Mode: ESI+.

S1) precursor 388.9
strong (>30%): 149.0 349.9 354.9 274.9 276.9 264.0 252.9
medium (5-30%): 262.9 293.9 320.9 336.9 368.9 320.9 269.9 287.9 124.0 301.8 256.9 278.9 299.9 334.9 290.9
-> Likely inorganic or metal-containing ion. Estimated probability 0.65. Observed at 13.6 min.

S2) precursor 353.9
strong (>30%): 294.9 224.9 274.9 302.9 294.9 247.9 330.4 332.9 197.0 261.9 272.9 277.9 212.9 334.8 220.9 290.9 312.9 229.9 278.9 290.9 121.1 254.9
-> Likely inorganic or metal-containing ion. Estimated probability 0.65. Observed at 13.6 min.

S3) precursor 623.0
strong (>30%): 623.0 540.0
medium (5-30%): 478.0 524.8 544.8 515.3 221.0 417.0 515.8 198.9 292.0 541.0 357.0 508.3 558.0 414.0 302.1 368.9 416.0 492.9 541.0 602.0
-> Likely inorganic or metal-containing ion. Estimated probability 0.65. Observed at 13.6 min.

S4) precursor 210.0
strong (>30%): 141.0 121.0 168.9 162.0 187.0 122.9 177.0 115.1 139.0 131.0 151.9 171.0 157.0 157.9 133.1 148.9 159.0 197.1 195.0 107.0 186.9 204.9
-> Likely inorganic or metal-containing ion. Estimated probability 0.65. Observed at 13.7 min.

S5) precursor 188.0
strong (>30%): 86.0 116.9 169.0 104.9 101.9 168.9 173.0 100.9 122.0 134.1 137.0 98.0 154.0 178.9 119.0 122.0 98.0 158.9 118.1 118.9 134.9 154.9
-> Likely inorganic or metal-containing ion. Estimated probability 0.65. Observed at 13.7 min.

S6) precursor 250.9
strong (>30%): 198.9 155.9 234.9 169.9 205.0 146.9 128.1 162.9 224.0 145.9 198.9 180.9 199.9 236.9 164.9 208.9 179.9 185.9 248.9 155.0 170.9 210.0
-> Likely inorganic or metal-containing ion. Estimated probability 0.65. Observed at 13.8 min.

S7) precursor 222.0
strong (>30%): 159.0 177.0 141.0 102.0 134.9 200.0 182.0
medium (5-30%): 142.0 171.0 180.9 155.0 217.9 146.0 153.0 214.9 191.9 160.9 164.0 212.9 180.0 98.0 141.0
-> Likely inorganic or metal-containing ion. Estimated probability 0.65. Observed at 13.8 min.

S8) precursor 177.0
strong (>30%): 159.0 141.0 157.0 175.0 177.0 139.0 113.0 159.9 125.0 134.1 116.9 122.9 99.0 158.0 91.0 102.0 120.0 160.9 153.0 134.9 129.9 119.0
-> Likely inorganic or metal-containing ion. Estimated probability 0.65. Observed at 13.8 min.

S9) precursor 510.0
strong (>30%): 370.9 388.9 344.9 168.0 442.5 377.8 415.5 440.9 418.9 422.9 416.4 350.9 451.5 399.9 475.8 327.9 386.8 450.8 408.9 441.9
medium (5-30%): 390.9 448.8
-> Likely inorganic or metal-containing ion. Estimated probability 0.65. Observed at 13.9 min.

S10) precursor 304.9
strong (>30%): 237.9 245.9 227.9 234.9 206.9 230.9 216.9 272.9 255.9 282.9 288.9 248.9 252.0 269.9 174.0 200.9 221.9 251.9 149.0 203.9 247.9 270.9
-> Likely inorganic or metal-containing ion. Estimated probability 0.65. Observed at 13.9 min.

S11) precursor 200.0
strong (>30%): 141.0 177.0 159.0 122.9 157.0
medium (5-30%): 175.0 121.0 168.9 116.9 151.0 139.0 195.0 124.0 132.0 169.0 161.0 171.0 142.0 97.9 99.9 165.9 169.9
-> Likely inorganic or metal-containing ion. Estimated probability 0.80. Observed at 13.9 min.

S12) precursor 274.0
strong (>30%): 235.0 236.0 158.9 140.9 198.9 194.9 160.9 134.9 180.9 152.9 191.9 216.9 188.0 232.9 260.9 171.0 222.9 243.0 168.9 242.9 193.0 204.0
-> Likely inorganic or metal-containing ion. Estimated probability 0.65. Observed at 13.9 min.

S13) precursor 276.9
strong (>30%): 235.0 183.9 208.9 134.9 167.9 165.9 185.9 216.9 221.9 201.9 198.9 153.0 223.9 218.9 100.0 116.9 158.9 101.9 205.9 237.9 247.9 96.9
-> Likely inorganic or metal-containing ion. Estimated probability 0.65. Observed at 14.0 min.

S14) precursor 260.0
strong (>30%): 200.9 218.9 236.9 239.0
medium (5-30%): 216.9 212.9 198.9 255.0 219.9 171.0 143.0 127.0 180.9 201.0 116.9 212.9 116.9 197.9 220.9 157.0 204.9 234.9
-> Likely inorganic or metal-containing ion. Estimated probability 0.65. Observed at 14.0 min.

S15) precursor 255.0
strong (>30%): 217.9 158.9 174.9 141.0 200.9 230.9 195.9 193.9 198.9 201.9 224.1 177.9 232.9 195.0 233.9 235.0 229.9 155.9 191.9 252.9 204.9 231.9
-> Likely inorganic or metal-containing ion. Estimated probability 0.65. Observed at 14.0 min.

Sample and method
Sample origin: Homo sapiens
Instrument: maXis
Extract: ethyl acetate then methanol
Clinical group: cystic fibrosis
Method: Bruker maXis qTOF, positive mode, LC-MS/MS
Material: sputum
Data set: CF Sputum Samples Exacerbation Longitudinal
Repository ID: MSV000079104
